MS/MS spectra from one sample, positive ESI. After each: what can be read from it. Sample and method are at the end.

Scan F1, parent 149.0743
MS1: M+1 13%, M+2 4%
  92.0043 | 100.0
  61.0110 | 73.3 "C2H5S+ loss of C3H8N2O"
  102.0373 | 69.4 "C4H8NS+ loss of CH5NO"
  149.0735 | 46.9 "C5H13N2OS+ precursor"
  87.8960 | 28.5
Identity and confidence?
C5H13N2OS+; most likely C5H12N2OS as [M+H]+. No structure assigned. Estimated probability 0.88. tR 67 s. Collision energy 53.
Ranked candidates for C5H12N2OS [M+H]+: 3-amino-N-(2-sulfanylethyl)propanamide, NCCC(=O)NCCS 19% | not listed 81%

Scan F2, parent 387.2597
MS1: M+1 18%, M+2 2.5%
  72.0809 | 100.0 "C4H10N+"
  55.0546 | 18.2 "C4H7+"
  217.1549 | 18.1 "C10H21N2O3+ loss of C8H14N2O2"
  143.1181 | 13.5 "C7H15N2O+"
  270.1817 | 12.6 "C13H24N3O3+ loss of C5H11NO2"
  387.2602 | 11.7 "C18H35N4O5+ precursor"
  86.0966 | 8.5 "C5H12N+"
  92.0011 | 5.9
  171.1128 | 5.7 "C8H15N2O2+"
  57.0577 | 4.7
What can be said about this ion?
C18H35N4O5+; most likely C18H34N4O5 as [M+H]+. No structure assigned. A better scan would help confirm this. Estimated probability 0.93. tR 492 s. Collision energy 53.

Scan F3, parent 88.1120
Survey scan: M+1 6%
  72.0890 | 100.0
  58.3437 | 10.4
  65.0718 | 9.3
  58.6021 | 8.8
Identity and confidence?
Ion formula C5H14N+; adduct and structure open. A better scan would help confirm this. Some main peaks are unassigned, so the spectrum may be mixed. tR 357 s. Collision energy 53.

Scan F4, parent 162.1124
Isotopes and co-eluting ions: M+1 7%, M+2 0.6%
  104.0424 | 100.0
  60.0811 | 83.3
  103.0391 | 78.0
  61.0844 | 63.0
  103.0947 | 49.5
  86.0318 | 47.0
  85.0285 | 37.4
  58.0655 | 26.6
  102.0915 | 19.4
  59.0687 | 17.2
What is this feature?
Ion formula C7H16NO3+; adduct and structure open. Some main peaks are unassigned, so the spectrum may be mixed. tR 556 s. Collision energy 53.

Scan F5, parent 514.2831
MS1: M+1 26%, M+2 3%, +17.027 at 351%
  514.2841 | 100.0 "C26H44NO7S+ precursor"
  496.2737 | 79.1 "C26H42NO6S+ loss of H2O"
  91.0543 | 44.9 "C7H7+"
  105.0700 | 34.8 "C8H9+"
  126.0221 | 31.4 "C2H8NO3S+"
  128.0622 | 23.5 "C10H8+•"
  79.0543 | 21.3 "C6H7+"
  478.2628 | 19.8 "C26H40NO5S+ loss of 2 H2O"
  67.0545 | 19.5 "C5H7+"
  155.0856 | 18.7 "C12H11+"
What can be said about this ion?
Ion formula probably C26H44NO7S+. Estimated probability 0.76. tR 360 s. Collision energy 53.

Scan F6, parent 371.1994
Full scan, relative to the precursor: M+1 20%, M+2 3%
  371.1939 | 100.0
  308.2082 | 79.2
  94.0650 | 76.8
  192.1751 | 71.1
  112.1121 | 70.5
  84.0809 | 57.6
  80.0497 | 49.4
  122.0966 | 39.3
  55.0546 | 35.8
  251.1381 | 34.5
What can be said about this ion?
Low-mass fragments fit 122.0966 C8H12N+, 112.1121 C7H14N+, 94.0650 C6H8N+, 84.0809 C5H10N+, 80.0497 C5H6N+, 55.0546 C4H7+. tR 109 s. Collision energy 53.

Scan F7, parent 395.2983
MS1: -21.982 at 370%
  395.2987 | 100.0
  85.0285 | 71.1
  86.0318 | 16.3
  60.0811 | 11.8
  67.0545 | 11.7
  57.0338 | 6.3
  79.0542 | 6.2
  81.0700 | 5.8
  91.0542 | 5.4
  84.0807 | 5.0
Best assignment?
Ion formula C23H40NO4+; adduct and structure open. What was isolated is the M+1 isotope of that ion. Estimated probability 0.98. tR 318 s. Collision energy 53.

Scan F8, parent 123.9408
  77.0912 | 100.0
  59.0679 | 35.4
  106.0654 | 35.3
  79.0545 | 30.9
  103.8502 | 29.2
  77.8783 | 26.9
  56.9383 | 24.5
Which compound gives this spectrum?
Unknown. The spectrum may be mixed. tR 37 s. Collision energy 53.

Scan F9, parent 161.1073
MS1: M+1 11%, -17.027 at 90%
  144.0809 | 100.0 "C10H10N+ loss of NH3"
  143.0732 | 14.3 "C10H9N+•"
  115.0543 | 13.1 "C9H7+ loss of CH6N2"
  117.0698 | 11.9 "C9H9+ loss of CH4N2"
  91.0545 | 6.9 "C7H7+ loss of C3H6N2"
  117.0571 | 6.7
  145.0652 | 3.0
  155.0608 | 2.8
  128.0498 | 1.7
  95.0494 | 1.4
What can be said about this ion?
Likely Tryptamine, NCCc1c[nH]c2ccccc12 (C10H12N2, [M+H]+). Estimated probability 0.82. tR 449 s. Collision energy 53.
Ranked candidates for C10H12N2 [M+H]+: Tryptamine, NCCc1c[nH]c2ccccc12 82% | not listed 18%

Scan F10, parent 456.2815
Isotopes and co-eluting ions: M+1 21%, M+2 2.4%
  456.2823 | 100.0 "C21H38N5O6+ precursor"
  70.0653 | 48.6 "C4H8N+"
  183.1496 | 47.6 "C10H19N2O+"
  58.0655 | 40.7 "C3H8N+"
  126.1279 | 36.0 "C8H16N+"
  69.0701 | 22.2 "C5H9+"
  169.1338 | 18.2 "C9H17N2O+"
  72.0809 | 13.4 "C4H10N+"
  211.1446 | 10.7 "C11H19N2O2+"
  84.0810 | 10.3 "C5H10N+"
Identity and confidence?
Ion formula probably C21H38N5O6+. The call may need more than this one scan. Estimated probability 0.79. tR 135 s. Collision energy 53.

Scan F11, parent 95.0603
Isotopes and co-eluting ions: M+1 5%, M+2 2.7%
  54.0343 | 100.0 "C3H4N+ loss of C2H3N"
  55.0421 | 3.0
  95.0606 | 1.5 "C5H7N2+ precursor"
Identity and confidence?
Ion formula C5H7N2+; adduct and structure open. Possibly formed in the source. Estimated probability 1.00. tR 508 s. Collision energy 53.

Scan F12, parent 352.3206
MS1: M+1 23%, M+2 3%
  352.3213 | 100.0 "C22H42NO2+ precursor"
  72.0809 | 82.4 "C4H10N+"
  67.0545 | 22.9 "C5H7+"
  81.0700 | 16.5 "C6H9+"
  90.0914 | 14.6 "C4H12NO+"
  55.0545 | 9.8 "C4H7+"
  70.0652 | 7.7 "C4H8N+"
  95.0856 | 7.7 "C7H11+"
  91.0544 | 6.8 "C7H7+"
  79.0543 | 5.9 "C6H7+"
What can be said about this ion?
[M+H]+ of C22H41NO2; a weak lead is 2-(dimethylamino)ethyl (9Z,12Z)-octadeca-9,12-dienoate, CCCCCC=CCC=CCCCCCCCC(=O)OCCN(C)C or something close to it. Estimated probability 0.55. tR 569 s. Collision energy 53.
Ranked candidates for C22H41NO2 [M+H]+: 2-(dimethylamino)ethyl (9Z,12Z)-octadeca-9,12-dienoate, CCCCCC=CCC=CCCCCCCCC(=O)OCCN(C)C 55% | N-(1-hydroxybutan-2-yl)octadeca-9,12-dienamide, CCCCCC=CCC=CCCCCCCCC(=O)NC(CC)CO 5% | not listed 40%

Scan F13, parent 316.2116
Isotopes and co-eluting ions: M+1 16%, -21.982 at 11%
  316.2122 | 100.0 "C16H30NO5+ precursor"
  102.0916 | 88.3 "C5H12NO+"
  84.0808 | 36.8 "C5H10N+"
  81.0699 | 21.4 "C6H9+"
  123.1172 | 12.5 "C9H15+ loss of C7H15NO5"
  58.0654 | 9.9 "C3H8N+"
  99.0442 | 9.3 "C5H7O2+"
  55.0182 | 9.0 "C3H3O+"
  115.0391 | 8.2 "C5H7O3+"
  159.0662 | 8.2 "C7H11O4+ loss of C9H19NO"
Best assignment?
C16H30NO5+; most likely C16H29NO5 as [M+H]+. No structure assigned. Estimated probability 0.73. tR 266 s. Collision energy 53.
Ranked candidates for C16H29NO5 [M+H]+: COC(=O)CCC(=O)OCCN1C(C)(C)CC(O)CC1(C)C 18% | COC(=O)CCC(=O)OC1CC(C)(C)N(CCO)C(C)(C)C1 (in silico) 8% | C=C(CC(=O)OC)OOCCN1C(C)(C)CC(O)CC1(C)C 6% | not listed 68%

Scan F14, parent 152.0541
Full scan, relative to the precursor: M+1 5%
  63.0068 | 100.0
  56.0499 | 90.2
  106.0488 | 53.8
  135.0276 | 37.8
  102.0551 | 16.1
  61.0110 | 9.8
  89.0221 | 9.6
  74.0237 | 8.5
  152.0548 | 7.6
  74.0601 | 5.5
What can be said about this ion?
Mass differences fit NH3 to 135.0276, CH2O2 to 106.0488. Low-mass fragments fit 102.0551 C4H8NO2+, 74.0601 C3H8NO+, 74.0237 C2H4NO2+. tR 546 s. Collision energy 53.

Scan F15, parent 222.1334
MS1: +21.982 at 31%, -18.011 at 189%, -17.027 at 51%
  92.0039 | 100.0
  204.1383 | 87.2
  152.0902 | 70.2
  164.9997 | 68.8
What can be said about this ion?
Ion formula probably C9H20NO5+. A better scan would help confirm this. Some main peaks are unassigned, so the spectrum may be mixed. tR 86 s. Collision energy 53.

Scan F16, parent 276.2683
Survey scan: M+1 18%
  91.0543 | 100.0 "C7H7+ loss of C12H27N"
  276.2687 | 45.1 "C19H34N+ precursor"
  58.0655 | 20.0 "C3H8N+"
  65.0388 | 11.9 "C5H5+"
  184.2060 | 8.7 "C12H26N+ loss of C7H8"
What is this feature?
Likely Benzyl-dimethyl-decylammonium, CCCCCCCCCC[N+](C)(C)Cc1ccccc1 or a close isomer (C19H34N, [M]+). Estimated probability 0.76. tR 191 s. Collision energy 53.
Ranked candidates for C19H34N [M]+: Benzyl-dimethyl-decylammonium, CCCCCCCCCC[N+](C)(C)Cc1ccccc1 76% | not listed 24%

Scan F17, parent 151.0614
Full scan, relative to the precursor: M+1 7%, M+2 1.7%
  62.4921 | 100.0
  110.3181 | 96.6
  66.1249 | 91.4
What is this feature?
Ion formula probably C6H7N4O+. A better scan would help confirm this. Some main peaks are unassigned, so the spectrum may be mixed. tR 21 s. Collision energy 53.

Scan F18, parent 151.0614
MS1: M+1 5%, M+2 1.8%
  151.0616 | 100.0 "C6H7N4O+ precursor"
  87.0635 | 20.0
  110.0350 | 13.9 "C4H4N3O+ loss of C2H3N"
  133.0509 | 8.2 "C6H5N4+ loss of H2O"
  86.0602 | 7.3
  55.0295 | 6.4 "C2H3N2+ loss of C4H4N2O"
  92.0034 | 4.7
  94.0400 | 4.2 "C4H4N3+ loss of C2H3NO"
  82.0400 | 3.8 "C3H4N3+ loss of C3H3NO"
  124.0508 | 3.2 "C5H6N3O+ loss of HCN"
Which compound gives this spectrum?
Ion formula C6H7N4O+; adduct and structure open. Class: Imidazopyrimidines. Estimated probability 1.00. tR 165 s. Collision energy 53.

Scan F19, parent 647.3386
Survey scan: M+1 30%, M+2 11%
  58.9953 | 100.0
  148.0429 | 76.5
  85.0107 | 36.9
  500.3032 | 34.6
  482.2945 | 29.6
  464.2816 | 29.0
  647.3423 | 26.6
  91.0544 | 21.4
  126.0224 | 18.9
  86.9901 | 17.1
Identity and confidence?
Low-mass fragments fit 91.0544 C7H7+. tR 223 s. Collision energy 53.

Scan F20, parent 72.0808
  72.0809 | 100.0 "C4H10N+ precursor"
  57.0577 | 41.2
  56.0498 | 14.7 "C3H6N+ loss of CH4"
  70.0653 | 10.4
  56.0474 | 2.7
  55.0547 | 2.2 "C4H7+ loss of NH3"
  56.6941 | 2.0
  54.5424 | 1.8
Best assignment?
Ion formula C4H10N+; adduct and structure open. Possibly formed in the source. Estimated probability 1.00. tR 413 s. Collision energy 53.

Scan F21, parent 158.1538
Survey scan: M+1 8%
  158.1541 | 100.0 "C9H20NO+ precursor"
  58.0655 | 77.2 "C3H8N+ loss of C6H12O"
  85.0649 | 9.1 "C5H9O+ loss of C4H11N"
  123.1169 | 7.5 "C9H15+ loss of H2O + NH3"
  57.0702 | 7.0 "C4H9+ loss of C5H11NO"
  102.0914 | 5.9 "C5H12NO+ loss of C4H8"
  81.0701 | 5.6 "C6H9+ loss of C3H11NO"
  67.0544 | 3.4 "C5H7+ loss of C4H13NO"
  92.0033 | 2.0
  84.0808 | 1.7
What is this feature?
Likely 2,2,6,6-Tetramethyl-4-piperidinol, CC1(C)CC(O)CC(C)(C)N1 (C9H19NO, [M+H]+). Estimated probability 0.76. tR 442 s. Collision energy 53.
Ranked candidates for C9H19NO [M+H]+: 2,2,6,6-Tetramethyl-4-piperidinol, CC1(C)CC(O)CC(C)(C)N1 76% | not listed 24%

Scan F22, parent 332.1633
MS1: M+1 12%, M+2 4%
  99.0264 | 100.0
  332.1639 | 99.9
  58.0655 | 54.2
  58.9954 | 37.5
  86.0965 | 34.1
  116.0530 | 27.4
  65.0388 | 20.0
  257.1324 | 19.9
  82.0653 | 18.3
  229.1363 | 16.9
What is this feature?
Mass differences fit C2H5NO2 to 257.1324. Low-mass fragments fit 86.0965 C5H12N+, 82.0653 C5H8N+, 65.0388 C5H5+, 58.0655 C3H8N+. Tentative formulas, best first: C14H26N3O4S+, score 0.42. tR 90 s. Collision energy 53.

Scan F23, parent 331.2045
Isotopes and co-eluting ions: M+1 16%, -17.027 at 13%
  331.2049 | 100.0 "C16H31N2O3S+ precursor"
  58.9955 | 31.8 "C2H3S+"
  210.1852 | 21.7 "C13H24NO+ loss of C3H7NO2S"
  97.0107 | 21.0 "C5H5S+"
  268.1732 | 18.1 "C15H26NOS+ loss of CH5NO2"
  67.0544 | 15.7 "C5H7+"
  55.0546 | 14.1 "C4H7+"
  79.0542 | 13.0 "C6H7+"
  95.0856 | 12.6 "C7H11+"
  91.0542 | 12.6 "C7H7+"
What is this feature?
C16H31N2O3S+; most likely C16H30N2O3S as [M+H]+. No structure assigned. Estimated probability 0.79. tR 194 s. Collision energy 53.

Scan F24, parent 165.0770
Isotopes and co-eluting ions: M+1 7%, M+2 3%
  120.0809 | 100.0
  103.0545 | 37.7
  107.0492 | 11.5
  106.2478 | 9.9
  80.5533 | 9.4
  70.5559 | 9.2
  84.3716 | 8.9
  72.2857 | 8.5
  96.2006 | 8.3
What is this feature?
Ion formula C7H9N4O+; adduct and structure open. A better scan would help confirm this. Some main peaks are unassigned, so the spectrum may be mixed. tR 344 s. Collision energy 53.

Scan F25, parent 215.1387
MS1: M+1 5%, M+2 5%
  70.0653 | 100.0 "C4H8N+ loss of C6H11NO3"
  215.1392 | 15.4 "C10H19N2O3+ precursor"
  72.0809 | 1.2
  92.0051 | 1.2
Annotation?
C10H19N2O3+; most likely C10H18N2O3 as [M+H]+. No structure assigned. A better scan would help confirm this. Estimated probability 0.80. tR 505 s. Collision energy 53.
Ranked candidates for C10H18N2O3 [M+H]+: H-Pro-Val-OH, CC(C)C(NC(=O)C1CCCN1)C(=O)O 13% | not listed 87%

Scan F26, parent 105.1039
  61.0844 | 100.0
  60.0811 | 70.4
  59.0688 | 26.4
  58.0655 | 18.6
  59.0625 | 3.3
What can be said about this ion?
Low-mass fragments fit 60.0811 C3H10N+, 58.0655 C3H8N+. The spectrum may be mixed. tR 508 s. Collision energy 53.

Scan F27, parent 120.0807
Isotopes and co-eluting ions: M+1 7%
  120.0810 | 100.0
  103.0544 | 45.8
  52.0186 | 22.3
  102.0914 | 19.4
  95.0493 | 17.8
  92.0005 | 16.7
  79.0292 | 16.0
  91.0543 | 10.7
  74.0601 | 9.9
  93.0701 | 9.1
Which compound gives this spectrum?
Ion formula C8H10N+; adduct and structure open. tR 523 s. Collision energy 53.

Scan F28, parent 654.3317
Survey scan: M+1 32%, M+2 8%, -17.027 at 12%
  637.3058 | 100.0 "C33H51O8P2+ loss of NH3"
  337.0238 | 36.6 "C11H15O8P2+"
  83.0492 | 33.2 "C5H7O+"
  91.0543 | 24.6 "C7H7+"
  147.1171 | 24.4 "C11H15+"
  57.0703 | 24.0 "C4H9+"
  117.0700 | 15.1 "C9H9+"
  55.0547 | 12.7 "C4H7+"
  115.0543 | 12.0 "C9H7+"
  98.9844 | 10.0 "H4O4P+"
Annotation?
[M+NH4]+ of C33H50O8P2; best candidate, uncertain: CC(C)(C)c1ccc(OP2(=O)OCC3(CO2)COP(=O)(Oc2ccc(C(C)(C)C)cc2C(C)(C)C)OC3)c(C(C)(C)C)c1. Estimated probability 0.61. tR 53 s. Collision energy 53.
Ranked candidates for C33H50O8P2 [M+NH4]+: CC(C)(C)c1ccc(OP2(=O)OCC3(CO2)COP(=O)(Oc2ccc(C(C)(C)C)cc2C(C)(C)C)OC3)c(C(C)(C)C)c1 61% | not listed 39%

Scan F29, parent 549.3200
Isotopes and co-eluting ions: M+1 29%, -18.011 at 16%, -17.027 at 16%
  532.2946 | 100.0 "C26H46NO8S+ loss of NH3"
  126.0221 | 85.7 "C2H8NO3S+"
  514.2840 | 75.0 "C26H44NO7S+ loss of H2O + NH3"
  91.0542 | 45.2 "C7H7+"
  105.0700 | 30.8 "C8H9+"
  129.0706 | 26.2 "C10H9+"
  496.2737 | 25.2 "C26H42NO6S+ loss of 2 H2O + NH3"
  79.0545 | 23.5 "C6H7+"
  55.0547 | 21.6 "C4H7+"
  478.2646 | 21.6
Annotation?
Ion formula probably C26H49N2O8S+. The call may need more than this one scan. Estimated probability 0.73. tR 433 s. Collision energy 53.

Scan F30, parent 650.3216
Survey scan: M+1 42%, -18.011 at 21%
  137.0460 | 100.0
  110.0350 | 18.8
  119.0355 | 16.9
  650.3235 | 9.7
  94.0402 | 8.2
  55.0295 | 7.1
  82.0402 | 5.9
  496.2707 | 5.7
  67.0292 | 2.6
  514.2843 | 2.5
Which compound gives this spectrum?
Low-mass fragments fit 137.0460 C5H5N4O+, 119.0355 C5H3N4+, 110.0350 C4H4N3O+, 94.0402 C4H4N3+, 82.0402 C3H4N3+, 55.0295 C2H3N2+. Tentative formulas, best first: C31H48N5O8S+, score 0.36. tR 269 s. Collision energy 53.

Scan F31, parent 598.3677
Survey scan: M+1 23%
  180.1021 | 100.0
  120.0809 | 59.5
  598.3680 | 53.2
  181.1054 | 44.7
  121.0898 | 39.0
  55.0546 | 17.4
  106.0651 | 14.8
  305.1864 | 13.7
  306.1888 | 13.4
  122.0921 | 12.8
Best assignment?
Low-mass fragments fit 120.0809 C8H10N+, 106.0651 C7H8N+, 55.0546 C4H7+. tR 80 s. Collision energy 53.

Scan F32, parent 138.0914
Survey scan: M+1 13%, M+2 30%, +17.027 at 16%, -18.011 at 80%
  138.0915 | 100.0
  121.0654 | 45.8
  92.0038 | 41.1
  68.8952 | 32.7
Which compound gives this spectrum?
Ion formula C8H12NO+; adduct and structure open. tR 20 s. Collision energy 53.

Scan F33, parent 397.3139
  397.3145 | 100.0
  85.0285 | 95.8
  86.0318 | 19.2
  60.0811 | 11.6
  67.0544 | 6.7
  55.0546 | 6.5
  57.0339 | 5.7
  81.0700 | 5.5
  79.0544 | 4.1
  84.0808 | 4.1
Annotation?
Ion formula C23H42NO4+; adduct and structure open. Class: Fatty Acyls. What was isolated is the M+1 isotope of that ion. Estimated probability 0.97. tR 315 s. Collision energy 53.

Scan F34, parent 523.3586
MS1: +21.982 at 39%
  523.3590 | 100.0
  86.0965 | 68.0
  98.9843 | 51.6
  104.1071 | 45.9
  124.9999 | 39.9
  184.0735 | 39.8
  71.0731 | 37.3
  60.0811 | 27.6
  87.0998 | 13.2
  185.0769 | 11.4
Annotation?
Ion formula C26H53NO7P+; adduct and structure open. What was isolated is the M+1 isotope of that ion. Estimated probability 0.98. tR 540 s. Collision energy 53.

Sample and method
MS platform: Thermo Q Exactive Orbitrap
Preparation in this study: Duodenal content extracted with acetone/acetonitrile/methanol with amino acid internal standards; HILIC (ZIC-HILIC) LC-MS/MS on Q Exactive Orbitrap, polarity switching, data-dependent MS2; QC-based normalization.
Run type: pooled QC
This injection: treatment group: Quality Control; chromatography: HILIC; Merck SeQuant ZIC-HILIC (150 x 2.1 mm, 5 µm); sample source: Quality Control; material: Duodenum
Dataset: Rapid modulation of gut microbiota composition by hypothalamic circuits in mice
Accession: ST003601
